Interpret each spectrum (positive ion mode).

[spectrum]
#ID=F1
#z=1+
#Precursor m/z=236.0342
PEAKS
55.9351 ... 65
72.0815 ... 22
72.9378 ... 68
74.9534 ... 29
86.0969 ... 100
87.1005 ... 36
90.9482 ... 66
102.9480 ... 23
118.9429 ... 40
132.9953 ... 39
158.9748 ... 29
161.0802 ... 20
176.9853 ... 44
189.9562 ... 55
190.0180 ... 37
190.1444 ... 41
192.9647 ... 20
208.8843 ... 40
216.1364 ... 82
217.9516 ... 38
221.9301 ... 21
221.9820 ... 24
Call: Likely inorganic or metal-containing ion. (p = 0.65) The spectrum may be mixed. Eluted at 2.7 min. CE 40.

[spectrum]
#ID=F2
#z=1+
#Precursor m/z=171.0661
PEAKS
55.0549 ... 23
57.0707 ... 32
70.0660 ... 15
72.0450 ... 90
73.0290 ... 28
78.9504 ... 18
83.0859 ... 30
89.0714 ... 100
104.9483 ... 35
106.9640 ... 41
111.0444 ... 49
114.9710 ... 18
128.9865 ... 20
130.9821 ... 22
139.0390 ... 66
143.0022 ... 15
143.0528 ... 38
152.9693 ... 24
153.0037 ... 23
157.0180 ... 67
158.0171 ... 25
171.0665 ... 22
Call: Precursor loses CH4O to 139.0390, C2H4O2 to 111.0444. By mass alone: 111.0444 C6H7O2+, 89.0714 C3H9N2O+, 83.0859 C6H11+, 73.0290 C3H5O2+, 57.0707 C4H9+, 55.0549 C4H7+. The spectrum may be mixed. Eluted at 2.8 min. CE 40.

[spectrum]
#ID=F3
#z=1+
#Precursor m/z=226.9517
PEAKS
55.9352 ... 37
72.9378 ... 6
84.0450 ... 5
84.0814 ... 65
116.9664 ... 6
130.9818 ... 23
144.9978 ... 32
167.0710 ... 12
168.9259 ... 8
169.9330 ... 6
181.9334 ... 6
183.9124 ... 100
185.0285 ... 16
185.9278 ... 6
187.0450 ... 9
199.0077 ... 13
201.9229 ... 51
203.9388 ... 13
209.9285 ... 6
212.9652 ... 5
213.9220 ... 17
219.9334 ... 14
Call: Likely inorganic or metal-containing ion. (p = 0.80) The spectrum may be mixed. Eluted at 2.8 min. CE 40.

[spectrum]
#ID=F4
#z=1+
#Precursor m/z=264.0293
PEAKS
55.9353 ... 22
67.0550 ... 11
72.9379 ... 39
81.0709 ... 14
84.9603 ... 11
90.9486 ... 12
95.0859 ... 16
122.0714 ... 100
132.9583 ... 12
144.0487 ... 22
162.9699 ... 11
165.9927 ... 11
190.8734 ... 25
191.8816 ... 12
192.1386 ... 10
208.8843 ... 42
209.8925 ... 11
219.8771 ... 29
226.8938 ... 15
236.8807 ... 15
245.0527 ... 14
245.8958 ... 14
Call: Likely inorganic or metal-containing ion. (p = 0.65) The spectrum may be mixed. Eluted at 2.8 min. CE 40.

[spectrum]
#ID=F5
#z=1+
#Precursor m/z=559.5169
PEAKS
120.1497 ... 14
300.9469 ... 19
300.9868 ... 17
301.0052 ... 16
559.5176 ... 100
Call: Best ion formula, uncertain: C34H68N2NaO2+. This ion alone may not settle the call. Eluted at 2.8 min. CE 40.

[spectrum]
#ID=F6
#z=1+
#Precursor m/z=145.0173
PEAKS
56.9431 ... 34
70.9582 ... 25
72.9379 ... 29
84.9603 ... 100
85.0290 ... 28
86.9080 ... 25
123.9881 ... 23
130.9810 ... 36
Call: Likely inorganic or metal-containing ion. (p = 0.80) The spectrum may be mixed. Eluted at 2.8 min. CE 40.

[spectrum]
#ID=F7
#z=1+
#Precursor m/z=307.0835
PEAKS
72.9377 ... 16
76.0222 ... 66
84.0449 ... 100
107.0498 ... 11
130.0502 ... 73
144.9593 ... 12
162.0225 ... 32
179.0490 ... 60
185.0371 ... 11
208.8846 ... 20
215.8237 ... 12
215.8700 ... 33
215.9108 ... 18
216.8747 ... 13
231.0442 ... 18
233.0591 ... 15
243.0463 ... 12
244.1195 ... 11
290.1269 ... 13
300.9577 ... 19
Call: By mass alone: 107.0498 C7H7O+, 84.0449 C4H6NO+. Possible markers: 84.0449 (glutamate or glutamine fragment). Eluted at 2.8 min. CE 40.

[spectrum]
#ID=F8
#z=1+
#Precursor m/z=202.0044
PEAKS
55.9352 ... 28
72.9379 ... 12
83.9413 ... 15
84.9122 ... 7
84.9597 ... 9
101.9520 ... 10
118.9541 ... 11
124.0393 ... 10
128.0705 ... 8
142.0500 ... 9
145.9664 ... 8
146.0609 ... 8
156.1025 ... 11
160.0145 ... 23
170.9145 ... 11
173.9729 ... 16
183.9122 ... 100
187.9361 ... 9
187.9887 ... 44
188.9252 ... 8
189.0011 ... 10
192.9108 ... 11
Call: No annotation. The spectrum may be mixed. Eluted at 2.9 min. CE 40.

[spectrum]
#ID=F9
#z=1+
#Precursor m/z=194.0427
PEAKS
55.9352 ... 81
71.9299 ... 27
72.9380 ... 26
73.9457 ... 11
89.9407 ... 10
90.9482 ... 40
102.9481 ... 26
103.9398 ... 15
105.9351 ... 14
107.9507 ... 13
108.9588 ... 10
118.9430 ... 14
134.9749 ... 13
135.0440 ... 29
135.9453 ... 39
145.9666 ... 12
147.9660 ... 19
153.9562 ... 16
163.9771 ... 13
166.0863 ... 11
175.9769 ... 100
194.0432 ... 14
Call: Likely inorganic or metal-containing ion. (p = 0.80) The spectrum may be mixed. Eluted at 2.9 min. CE 40.

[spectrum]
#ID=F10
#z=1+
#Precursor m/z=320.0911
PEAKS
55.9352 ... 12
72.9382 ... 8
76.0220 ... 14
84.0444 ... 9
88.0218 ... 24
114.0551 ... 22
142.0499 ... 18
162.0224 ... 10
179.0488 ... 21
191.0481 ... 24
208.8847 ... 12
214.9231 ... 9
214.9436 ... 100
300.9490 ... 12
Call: Precursor loses C5H7NO3 to 191.0481. By mass alone: 142.0499 C6H8NO3+, 114.0551 C5H8NO2+, 84.0444 C4H6NO+. Eluted at 2.9 min. CE 40.

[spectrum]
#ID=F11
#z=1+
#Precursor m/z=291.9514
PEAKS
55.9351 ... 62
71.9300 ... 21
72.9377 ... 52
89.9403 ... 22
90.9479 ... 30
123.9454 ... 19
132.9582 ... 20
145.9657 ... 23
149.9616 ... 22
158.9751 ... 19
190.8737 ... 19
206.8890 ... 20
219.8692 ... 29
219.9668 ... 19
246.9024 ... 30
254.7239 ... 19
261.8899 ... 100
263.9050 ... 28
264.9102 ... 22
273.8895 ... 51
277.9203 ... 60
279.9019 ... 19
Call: Likely inorganic or metal-containing ion. (p = 0.80). Eluted at 2.9 min. CE 40.

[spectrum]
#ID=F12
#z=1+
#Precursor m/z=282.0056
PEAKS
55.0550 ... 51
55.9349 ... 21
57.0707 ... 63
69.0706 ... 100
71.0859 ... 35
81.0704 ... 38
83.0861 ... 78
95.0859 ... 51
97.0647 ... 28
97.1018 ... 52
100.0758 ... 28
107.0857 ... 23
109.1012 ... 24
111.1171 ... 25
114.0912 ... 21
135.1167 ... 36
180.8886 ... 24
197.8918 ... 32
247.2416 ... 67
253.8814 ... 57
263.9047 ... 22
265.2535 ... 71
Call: By mass alone: 81.0704 C6H9+, 71.0859 C5H11+, 69.0706 C5H9+, 57.0707 C4H9+, 55.0550 C4H7+. The spectrum may be mixed. Eluted at 2.9 min. CE 40.

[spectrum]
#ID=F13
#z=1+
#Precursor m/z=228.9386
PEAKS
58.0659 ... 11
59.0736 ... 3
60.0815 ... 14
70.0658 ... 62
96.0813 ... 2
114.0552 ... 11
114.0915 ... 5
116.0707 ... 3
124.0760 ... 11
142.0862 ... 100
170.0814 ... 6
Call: No annotation. The spectrum may be mixed. Eluted at 2.9 min. CE 40.

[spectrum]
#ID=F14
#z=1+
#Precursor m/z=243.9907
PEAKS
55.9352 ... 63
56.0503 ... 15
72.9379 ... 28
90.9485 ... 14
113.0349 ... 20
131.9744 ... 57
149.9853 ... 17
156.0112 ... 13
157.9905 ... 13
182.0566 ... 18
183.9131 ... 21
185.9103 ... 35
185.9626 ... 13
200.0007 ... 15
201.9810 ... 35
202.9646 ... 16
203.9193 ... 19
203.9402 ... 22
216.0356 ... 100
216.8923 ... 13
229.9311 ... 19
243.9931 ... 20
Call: Likely inorganic or metal-containing ion. (p = 0.80) The spectrum may be mixed. Eluted at 2.9 min. CE 40.

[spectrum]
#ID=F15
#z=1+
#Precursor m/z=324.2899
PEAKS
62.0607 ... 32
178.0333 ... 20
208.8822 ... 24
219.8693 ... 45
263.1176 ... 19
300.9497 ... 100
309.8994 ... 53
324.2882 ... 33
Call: Best ion formula, uncertain: C20H38NO2+. Some main peaks are unassigned, so the spectrum may be mixed. Eluted at 2.9 min. CE 40.

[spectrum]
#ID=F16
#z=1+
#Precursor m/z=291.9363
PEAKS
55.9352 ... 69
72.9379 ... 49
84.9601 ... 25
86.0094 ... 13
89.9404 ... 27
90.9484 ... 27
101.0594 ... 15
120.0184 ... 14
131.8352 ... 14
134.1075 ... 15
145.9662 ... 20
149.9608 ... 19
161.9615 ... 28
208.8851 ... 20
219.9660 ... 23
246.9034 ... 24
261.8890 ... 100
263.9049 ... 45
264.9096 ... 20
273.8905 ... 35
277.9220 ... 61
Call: Likely inorganic or metal-containing ion. (p = 0.80) The spectrum may be mixed. Eluted at 3.0 min. CE 40.

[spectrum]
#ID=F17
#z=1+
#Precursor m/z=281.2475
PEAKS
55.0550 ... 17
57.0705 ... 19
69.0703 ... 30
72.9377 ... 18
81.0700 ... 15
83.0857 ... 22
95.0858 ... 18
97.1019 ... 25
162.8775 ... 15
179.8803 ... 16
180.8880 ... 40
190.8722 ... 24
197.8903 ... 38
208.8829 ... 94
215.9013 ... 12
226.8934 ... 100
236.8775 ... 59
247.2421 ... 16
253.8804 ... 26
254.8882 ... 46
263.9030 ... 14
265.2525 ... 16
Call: Best ion formula, uncertain: C18H33O2+. This spectrum alone may not be enough to confirm it. Some main peaks are unassigned, so the spectrum may be mixed. The spectrum may be mixed. Eluted at 3.0 min. CE 40.

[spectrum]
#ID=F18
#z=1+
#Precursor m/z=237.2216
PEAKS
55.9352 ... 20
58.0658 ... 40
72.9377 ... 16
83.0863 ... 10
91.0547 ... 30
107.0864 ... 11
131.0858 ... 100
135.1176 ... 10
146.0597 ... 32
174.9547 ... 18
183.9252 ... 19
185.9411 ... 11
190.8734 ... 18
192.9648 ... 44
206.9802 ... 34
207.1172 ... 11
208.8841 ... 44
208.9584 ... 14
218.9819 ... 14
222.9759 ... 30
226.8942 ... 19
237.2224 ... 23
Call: By mass alone: 135.1176 C10H15+, 107.0864 C8H11+, 83.0863 C6H11+. The spectrum may be mixed. Eluted at 3.0 min. CE 40.

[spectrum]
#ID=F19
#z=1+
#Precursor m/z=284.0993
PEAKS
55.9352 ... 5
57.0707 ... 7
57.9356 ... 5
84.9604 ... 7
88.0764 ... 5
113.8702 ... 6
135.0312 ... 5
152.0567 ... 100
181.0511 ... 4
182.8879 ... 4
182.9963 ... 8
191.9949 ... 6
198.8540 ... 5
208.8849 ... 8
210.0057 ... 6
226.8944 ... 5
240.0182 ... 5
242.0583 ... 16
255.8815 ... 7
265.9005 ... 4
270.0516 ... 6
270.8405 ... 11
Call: Likely formula C10H13N5O5 ([M+H]+, ion C10H14N5O5+). This scan alone may not settle the call. (p = 0.72) The spectrum may be mixed. Eluted at 3.0 min. CE 40.
Ranked candidates for C10H13N5O5 [M+H]+: 0.30 Crotonoside, Nc1nc(O)nc2c1ncn2C1OC(CO)C(O)C1O; 0.11 Guanosine, Nc1nc2c(ncn2C2OC(CO)C(O)C2O)c(=O)[nH]1; 0.03 OCC1OC(n2cnc3c(NO)ncnc32)C(O)C1O; 0.56 none of these
Assigned peaks: m/z 152.0567 C5H6N5O+; m/z 135.0312 C5H3N4O+; m/z 88.0764 C4H10NO+; m/z 57.0707 C4H9+

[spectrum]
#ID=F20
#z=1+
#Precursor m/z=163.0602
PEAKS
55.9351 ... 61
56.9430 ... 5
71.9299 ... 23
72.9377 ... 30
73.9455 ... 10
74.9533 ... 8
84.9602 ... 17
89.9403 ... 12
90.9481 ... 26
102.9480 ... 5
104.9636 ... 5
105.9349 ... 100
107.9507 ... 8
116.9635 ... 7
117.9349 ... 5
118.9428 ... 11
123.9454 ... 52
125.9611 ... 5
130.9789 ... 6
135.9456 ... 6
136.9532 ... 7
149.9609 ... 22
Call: Likely inorganic or metal-containing ion. (p = 0.80) The spectrum may be mixed. Eluted at 3.0 min. CE 40.

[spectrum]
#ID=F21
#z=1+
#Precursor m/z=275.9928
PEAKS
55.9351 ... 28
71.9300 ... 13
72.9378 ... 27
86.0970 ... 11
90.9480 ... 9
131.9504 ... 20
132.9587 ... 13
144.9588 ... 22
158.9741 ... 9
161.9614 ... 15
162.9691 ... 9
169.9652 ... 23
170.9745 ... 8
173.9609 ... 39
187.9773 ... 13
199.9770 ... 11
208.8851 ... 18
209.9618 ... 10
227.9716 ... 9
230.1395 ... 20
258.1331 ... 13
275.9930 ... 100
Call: Likely inorganic or metal-containing ion. (p = 0.80). Eluted at 3.0 min. CE 40.

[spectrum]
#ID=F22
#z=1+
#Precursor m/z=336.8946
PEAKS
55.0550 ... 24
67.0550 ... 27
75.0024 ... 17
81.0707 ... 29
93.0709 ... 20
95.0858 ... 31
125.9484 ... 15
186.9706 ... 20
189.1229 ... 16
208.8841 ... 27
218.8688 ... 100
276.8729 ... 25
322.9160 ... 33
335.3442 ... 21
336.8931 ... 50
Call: Likely inorganic or metal-containing ion. This scan alone may not settle the call. (p = 0.78) The spectrum may be mixed. Eluted at 3.1 min. CE 40.

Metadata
Species: Triticum aestivum
Mass spectrometer: Thermo Q Exactive HF-X Orbitrap
Strain: Zhengmai 7698
Extract: 80% methanol
Material: grain
Method: positive polarity, C18
Sample: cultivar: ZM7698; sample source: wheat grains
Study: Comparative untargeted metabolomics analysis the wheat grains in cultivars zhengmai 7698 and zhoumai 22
